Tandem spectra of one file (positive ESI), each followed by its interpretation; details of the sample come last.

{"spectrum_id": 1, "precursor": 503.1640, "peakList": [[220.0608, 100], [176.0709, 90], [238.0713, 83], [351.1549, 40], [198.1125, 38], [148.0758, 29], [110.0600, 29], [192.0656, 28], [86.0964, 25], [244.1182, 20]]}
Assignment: Peaks explained: 238.0713 C11H12NO5+, 220.0608 C11H10NO4+, 176.0709 C10H10NO2+. Tentative composition C17H32N2O13P+. Estimated probability 0.70. RT = 2.2 min.
Structure candidates for C17H31N2O13P [M+H]+, most likely first: CC(C)CC(NC(=O)CCC(NCC(=O)C(O)C(O)C(O)COP(=O)(O)O)C(=O)O)C(=O)O (in silico) 8% | CCC(C)C(NC(=O)CCC(NCC(=O)C(O)C(O)C(O)COP(=O)(O)O)C(=O)O)C(=O)O (in silico) 4% | other 88%

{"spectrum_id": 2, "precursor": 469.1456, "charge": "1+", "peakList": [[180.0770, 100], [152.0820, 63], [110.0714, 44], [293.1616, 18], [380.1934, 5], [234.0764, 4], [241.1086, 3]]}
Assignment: Tentative composition C20H25N2O11+. A better scan would help confirm this. RT = 2.2 min

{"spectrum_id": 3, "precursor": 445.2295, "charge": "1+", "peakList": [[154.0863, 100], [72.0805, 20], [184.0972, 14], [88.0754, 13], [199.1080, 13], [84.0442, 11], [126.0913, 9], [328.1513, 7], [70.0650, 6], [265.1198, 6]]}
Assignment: Likely formula C19H32N4O8 ([M+H]+, ion C19H33N4O8+). A better scan would help confirm this. Estimated probability 0.86. RT = 2.2 min.
Structure candidates for C19H32N4O8 [M+H]+, most likely first: CC(C)C(NC(=O)C1CCCN1C(=O)C(CCC(=O)O)NC(=O)C(N)C(C)O)C(=O)O (in silico) 13% | other 87%

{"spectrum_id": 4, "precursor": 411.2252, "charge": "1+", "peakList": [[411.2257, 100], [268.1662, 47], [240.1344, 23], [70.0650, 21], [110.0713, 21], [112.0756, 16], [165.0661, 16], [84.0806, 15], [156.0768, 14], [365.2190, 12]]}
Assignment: Losses from the precursor: CH2O2 to 365.2190. By mass alone: 112.0756 C6H10NO+, 110.0713 C5H8N3+, 70.0650 C4H8N+. Candidate ion formulas, none certain: C19H31N4O6+ (93% of fragment height). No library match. RT = 2.3 min

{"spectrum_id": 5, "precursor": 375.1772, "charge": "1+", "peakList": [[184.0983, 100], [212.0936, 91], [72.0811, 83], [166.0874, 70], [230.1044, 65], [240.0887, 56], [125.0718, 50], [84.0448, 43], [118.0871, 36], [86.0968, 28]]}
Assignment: Peaks explained: 125.0718 C6H9N2O+, 118.0871 C5H12NO2+, 84.0448 C4H6NO+, 72.0811 C4H10N+. Likely formula C16H26N2O8 ([M+H]+, ion C16H27N2O8+). Likely class: Carboxylic acids and derivatives. Estimated probability 0.97. RT = 2.3 min

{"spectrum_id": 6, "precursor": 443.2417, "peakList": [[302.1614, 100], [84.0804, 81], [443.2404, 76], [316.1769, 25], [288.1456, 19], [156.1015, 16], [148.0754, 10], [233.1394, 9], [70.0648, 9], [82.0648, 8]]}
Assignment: Main product ions: 316.1769 C16H22N5O2+, 302.1614 C15H20N5O2+, 288.1456 C14H18N5O2+, 156.1015 C8H14NO2+, 148.0754 C9H10NO+, 84.0804 C5H10N+. Likely formula C22H30N6O4 ([M+H]+, ion C22H31N6O4+). Estimated probability 0.79. RT = 2.3 min

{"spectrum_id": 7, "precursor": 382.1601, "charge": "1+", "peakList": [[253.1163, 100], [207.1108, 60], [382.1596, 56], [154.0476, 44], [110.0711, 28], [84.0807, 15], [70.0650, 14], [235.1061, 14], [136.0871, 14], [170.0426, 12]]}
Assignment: Losses from the precursor: C5H7NO3 to 253.1163. By mass alone: 110.0711 C5H8N3+, 84.0807 C5H10N+, 70.0650 C4H8N+. No confident formula. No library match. RT = 2.3 min

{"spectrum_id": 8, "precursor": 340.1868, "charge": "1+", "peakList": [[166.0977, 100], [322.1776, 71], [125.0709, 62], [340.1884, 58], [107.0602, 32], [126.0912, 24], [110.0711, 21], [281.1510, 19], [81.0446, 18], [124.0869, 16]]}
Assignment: Assigned ions: 166.0977 C8H12N3O+, 125.0709 C6H9N2O+. Tentative composition C16H26N3O5+. Estimated probability 0.65. RT = 2.3 min

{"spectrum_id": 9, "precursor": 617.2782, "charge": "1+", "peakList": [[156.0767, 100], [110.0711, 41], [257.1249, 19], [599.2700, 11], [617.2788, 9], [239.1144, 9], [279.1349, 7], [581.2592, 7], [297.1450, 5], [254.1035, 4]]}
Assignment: Tentative composition C25H41N6O12+. This ion alone may not settle the call. Estimated probability 0.60. RT = 2.3 min

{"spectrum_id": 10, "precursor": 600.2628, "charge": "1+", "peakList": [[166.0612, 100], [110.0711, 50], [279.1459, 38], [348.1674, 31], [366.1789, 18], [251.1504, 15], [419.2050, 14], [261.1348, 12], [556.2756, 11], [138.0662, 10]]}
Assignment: Peaks explained: 348.1674 C16H22N5O4+, 279.1459 C13H19N4O3+, 261.1348 C13H17N4O2+, 251.1504 C12H19N4O2+, 166.0612 C7H8N3O2+, 110.0711 C5H8N3+. Tentative composition C24H38N7O11+. Estimated probability 0.53. RT = 2.3 min

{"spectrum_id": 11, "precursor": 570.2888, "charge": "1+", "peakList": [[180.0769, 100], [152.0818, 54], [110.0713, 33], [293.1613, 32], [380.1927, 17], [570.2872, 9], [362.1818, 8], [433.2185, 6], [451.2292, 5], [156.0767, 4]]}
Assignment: Tentative composition C24H40N7O9+. Estimated probability 0.51. RT = 2.3 min

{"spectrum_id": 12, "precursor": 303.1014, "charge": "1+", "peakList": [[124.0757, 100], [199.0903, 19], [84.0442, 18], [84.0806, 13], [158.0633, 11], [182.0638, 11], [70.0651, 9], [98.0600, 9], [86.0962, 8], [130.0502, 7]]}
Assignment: Peaks explained: 199.0903 C9H15N2OS+, 124.0757 C7H10NO+, 84.0442 C4H6NO+. Tentative composition C12H19N2O5S+. Estimated probability 0.84. RT = 2.3 min

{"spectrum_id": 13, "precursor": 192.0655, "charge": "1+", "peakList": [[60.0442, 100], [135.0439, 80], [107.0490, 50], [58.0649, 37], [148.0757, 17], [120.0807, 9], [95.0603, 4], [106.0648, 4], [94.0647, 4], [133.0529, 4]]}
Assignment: Losses from the precursor: CO2 to 148.0757. Main product ions: 148.0757 C9H10NO+, 135.0439 C8H7O2+, 107.0490 C7H7O+, 60.0442 C2H6NO+. Likely formula C10H9NO3 ([M+H]+, ion C10H10NO3+). Estimated probability 0.73. RT = 2.3 min

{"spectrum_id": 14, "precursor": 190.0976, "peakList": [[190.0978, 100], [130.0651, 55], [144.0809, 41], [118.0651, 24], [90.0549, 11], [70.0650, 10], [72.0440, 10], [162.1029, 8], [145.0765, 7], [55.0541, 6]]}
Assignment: Losses from the precursor: CO to 162.1029, CH3NO to 145.0765. Assigned ions: 130.0651 C9H8N+, 118.0651 C8H8N+, 72.0440 C3H6NO+, 70.0650 C4H8N+. Likely formula C10H11N3O ([M+H]+, ion C10H12N3O+). Estimated probability 0.85. RT = 2.3 min

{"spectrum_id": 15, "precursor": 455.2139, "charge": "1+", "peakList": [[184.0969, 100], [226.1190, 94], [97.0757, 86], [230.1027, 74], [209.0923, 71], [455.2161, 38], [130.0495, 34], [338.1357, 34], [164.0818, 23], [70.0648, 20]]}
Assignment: Tentative composition C20H31N4O8+. This ion alone may not settle the call. Estimated probability 0.85. RT = 2.4 min

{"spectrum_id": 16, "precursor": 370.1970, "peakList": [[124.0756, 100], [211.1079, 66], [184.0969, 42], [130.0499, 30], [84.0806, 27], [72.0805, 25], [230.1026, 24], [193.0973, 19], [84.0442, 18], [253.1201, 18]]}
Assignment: Tentative composition C17H28N3O6+. This ion alone may not settle the call. Estimated probability 0.77. RT = 2.4 min

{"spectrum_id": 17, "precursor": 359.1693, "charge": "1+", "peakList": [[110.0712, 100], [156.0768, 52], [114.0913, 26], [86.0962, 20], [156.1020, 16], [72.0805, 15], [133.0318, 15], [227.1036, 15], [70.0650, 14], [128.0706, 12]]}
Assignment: By mass alone: 156.0768 C6H10N3O2+, 114.0913 C6H12NO+, 110.0712 C5H8N3+. No confident formula. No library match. RT = 2.4 min

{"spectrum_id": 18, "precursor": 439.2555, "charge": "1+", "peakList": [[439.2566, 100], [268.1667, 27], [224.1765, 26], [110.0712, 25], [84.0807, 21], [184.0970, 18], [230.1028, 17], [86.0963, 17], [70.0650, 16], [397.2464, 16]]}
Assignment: Fragment formulas: 224.1765 C12H22N3O+, 184.0970 C9H14NO3+, 110.0712 C5H8N3+, 84.0807 C5H10N+. Tentative composition C21H35N4O6+. Estimated probability 0.51. RT = 2.4 min

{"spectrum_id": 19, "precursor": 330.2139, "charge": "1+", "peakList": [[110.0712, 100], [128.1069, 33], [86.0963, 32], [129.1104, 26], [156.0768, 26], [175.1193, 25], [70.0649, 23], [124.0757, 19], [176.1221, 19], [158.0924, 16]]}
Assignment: Likely formula C14H27N5O4 ([M+H]+, ion C14H28N5O4+). A better scan would help confirm this. Estimated probability 0.92. RT = 2.4 min

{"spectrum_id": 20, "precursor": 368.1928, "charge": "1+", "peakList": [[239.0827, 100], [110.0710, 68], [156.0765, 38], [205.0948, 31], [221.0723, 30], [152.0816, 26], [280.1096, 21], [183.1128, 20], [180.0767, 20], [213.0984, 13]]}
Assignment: Peaks explained: 156.0765 C6H10N3O2+, 152.0816 C7H10N3O+, 110.0710 C5H8N3+. Tentative composition C16H26N5O5+. Estimated probability 0.58. RT = 2.4 min

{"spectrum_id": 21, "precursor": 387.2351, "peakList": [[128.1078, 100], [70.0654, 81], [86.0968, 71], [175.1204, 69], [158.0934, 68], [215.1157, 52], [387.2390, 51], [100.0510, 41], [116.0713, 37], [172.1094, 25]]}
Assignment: By mass alone: 86.0968 C5H12N+, 70.0654 C4H8N+. No confident formula. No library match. RT = 2.4 min

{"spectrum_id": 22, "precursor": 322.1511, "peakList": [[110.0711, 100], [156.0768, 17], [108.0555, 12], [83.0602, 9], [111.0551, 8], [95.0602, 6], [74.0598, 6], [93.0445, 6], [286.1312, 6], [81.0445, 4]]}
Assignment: Fragments: 156.0768 C6H10N3O2+, 110.0711 C5H8N3+, 108.0555 C5H6N3+, 83.0602 C4H7N2+. Likely formula C14H19N5O4 ([M+H]+, ion C14H20N5O4+). Likely class: Carboxylic acids and derivatives. Estimated probability 0.87. RT = 2.4 min

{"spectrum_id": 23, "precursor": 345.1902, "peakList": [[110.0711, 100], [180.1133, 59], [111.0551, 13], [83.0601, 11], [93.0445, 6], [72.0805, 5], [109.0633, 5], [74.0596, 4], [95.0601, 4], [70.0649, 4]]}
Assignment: By mass alone: 111.0551 C5H7N2O+, 110.0711 C5H8N3+, 83.0601 C4H7N2+. No confident formula. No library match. RT = 2.5 min

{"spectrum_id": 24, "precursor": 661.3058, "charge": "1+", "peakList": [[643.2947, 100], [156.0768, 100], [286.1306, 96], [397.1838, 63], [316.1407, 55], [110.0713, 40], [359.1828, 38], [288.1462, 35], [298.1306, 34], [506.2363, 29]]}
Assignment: Losses from the precursor: H2O to 643.2947. Candidate ion formulas, none certain: C34H39F2N8O4+ (100% of fragment height); C36H45N4O6S+ (100% of fragment height). The first would be C34H38F2N8O4 as [M+H]+. Assuming C34H39F2N8O4+: assigned ions: 643.2947 C34H37F2N8O3+, 397.1838 C22H23F2N4O+, 156.0768 C6H10N3O2+, 110.0713 C5H8N3+. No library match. RT = 2.5 min

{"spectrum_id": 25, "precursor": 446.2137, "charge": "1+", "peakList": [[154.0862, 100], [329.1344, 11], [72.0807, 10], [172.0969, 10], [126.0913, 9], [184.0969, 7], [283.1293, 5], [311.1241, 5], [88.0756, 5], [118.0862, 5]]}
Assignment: Candidate ion formulas, none certain: C19H32N3O9+ (100% of fragment height). The first would be C19H31N3O9 as [M+H]+. Assuming C19H32N3O9+: peaks explained: 329.1344 C14H21N2O7+, 184.0969 C9H14NO3+, 172.0969 C8H14NO3+, 154.0862 C8H12NO2+, 126.0913 C7H12NO+, 72.0807 C4H10N+. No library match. RT = 2.5 min

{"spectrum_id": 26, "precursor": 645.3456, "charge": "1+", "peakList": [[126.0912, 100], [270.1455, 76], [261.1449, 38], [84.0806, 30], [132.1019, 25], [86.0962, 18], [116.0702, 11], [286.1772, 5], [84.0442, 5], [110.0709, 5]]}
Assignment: By mass alone: 132.1019 C6H14NO2+, 126.0912 C7H12NO+, 84.0806 C5H10N+. No confident formula. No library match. RT = 2.5 min

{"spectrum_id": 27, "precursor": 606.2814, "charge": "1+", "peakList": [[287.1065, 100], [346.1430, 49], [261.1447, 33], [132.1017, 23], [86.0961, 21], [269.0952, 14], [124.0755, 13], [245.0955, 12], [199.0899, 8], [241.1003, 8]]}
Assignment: By mass alone: 132.1017 C6H14NO2+, 124.0755 C7H10NO+, 86.0961 C5H12N+. No confident formula. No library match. RT = 2.5 min

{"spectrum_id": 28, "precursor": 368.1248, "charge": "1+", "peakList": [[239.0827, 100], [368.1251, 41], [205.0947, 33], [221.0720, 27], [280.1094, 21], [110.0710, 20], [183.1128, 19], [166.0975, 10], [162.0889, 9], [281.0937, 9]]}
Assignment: Losses from the precursor: C5H7NO3 to 239.0827. By mass alone: 166.0975 C8H12N3O+, 110.0710 C5H8N3+. No confident formula. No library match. RT = 2.5 min

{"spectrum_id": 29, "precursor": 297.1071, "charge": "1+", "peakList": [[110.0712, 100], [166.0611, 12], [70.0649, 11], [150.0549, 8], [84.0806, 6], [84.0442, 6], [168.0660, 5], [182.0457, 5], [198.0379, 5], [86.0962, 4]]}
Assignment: Tentative composition C13H17N2O6+. May be an in-source fragment. RT = 2.5 min

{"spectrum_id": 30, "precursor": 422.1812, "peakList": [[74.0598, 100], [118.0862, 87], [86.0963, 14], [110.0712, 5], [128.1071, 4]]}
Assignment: By mass alone: 118.0862 C5H12NO2+, 86.0963 C5H12N+, 74.0598 C3H8NO+. Candidate ion formulas, none certain: C21H28NO8+ (87% of fragment height). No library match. RT = 2.5 min

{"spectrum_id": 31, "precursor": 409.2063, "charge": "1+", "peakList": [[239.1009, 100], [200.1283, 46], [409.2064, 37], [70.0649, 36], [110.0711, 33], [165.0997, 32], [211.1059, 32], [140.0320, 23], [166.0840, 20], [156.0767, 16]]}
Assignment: By mass alone: 156.0767 C6H10N3O2+, 110.0711 C5H8N3+, 70.0649 C4H8N+. No confident formula. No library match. RT = 2.5 min

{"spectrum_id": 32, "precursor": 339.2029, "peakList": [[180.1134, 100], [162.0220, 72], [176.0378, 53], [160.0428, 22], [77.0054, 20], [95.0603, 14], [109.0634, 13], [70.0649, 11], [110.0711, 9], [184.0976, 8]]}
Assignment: By mass alone: 110.0711 C5H8N3+, 95.0603 C5H7N2+, 70.0649 C4H8N+. No confident formula. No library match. RT = 2.5 min

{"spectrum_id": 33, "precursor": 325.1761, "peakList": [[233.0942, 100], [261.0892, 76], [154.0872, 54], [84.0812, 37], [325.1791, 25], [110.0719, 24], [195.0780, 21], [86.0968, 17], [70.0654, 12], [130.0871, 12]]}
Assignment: Tentative composition C16H25N2O5+. This spectrum alone may not be enough to confirm it. RT = 2.5 min

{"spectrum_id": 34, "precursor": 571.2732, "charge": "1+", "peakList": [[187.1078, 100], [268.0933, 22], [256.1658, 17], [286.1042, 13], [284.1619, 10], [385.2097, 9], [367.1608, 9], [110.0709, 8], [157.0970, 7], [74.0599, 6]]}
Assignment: Assigned ions: 286.1042 C11H16N3O6+, 268.0933 C11H14N3O5+, 256.1658 C12H22N3O3+, 187.1078 C8H15N2O3+. Likely formula C24H38N6O10 ([M+H]+, ion C24H39N6O10+). Estimated probability 0.78. RT = 2.6 min

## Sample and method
Organism: Amycolatopsis japonicum
MS platform: Orbitrap ID-X
Preparation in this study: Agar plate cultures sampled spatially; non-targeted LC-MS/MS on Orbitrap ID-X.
Setting: agar plate
Genotype: EDDS gene deletion mutant
Title: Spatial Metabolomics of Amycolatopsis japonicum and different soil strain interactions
